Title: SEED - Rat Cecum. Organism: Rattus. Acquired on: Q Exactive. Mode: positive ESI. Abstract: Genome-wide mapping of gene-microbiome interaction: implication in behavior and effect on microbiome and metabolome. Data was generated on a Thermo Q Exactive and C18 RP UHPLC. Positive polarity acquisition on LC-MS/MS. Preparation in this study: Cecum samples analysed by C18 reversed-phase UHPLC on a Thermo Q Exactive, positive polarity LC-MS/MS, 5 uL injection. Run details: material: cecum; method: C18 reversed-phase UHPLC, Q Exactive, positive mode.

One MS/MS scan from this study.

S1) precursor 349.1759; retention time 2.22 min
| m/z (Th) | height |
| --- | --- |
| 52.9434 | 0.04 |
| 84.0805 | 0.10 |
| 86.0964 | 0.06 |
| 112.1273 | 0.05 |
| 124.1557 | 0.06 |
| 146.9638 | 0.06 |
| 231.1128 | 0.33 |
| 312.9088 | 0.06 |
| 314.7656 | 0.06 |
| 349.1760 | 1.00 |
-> Fragments with one fitting formula: 86.0964 C5H12N+, 84.0805 C5H10N+. Possible markers: 86.0964 (leucine or isoleucine immonium), 84.0805 (lysine or pipecolate immonium). Tentative formulas, best first: C18H25N2O5+ (score 0.19, explains 45%).
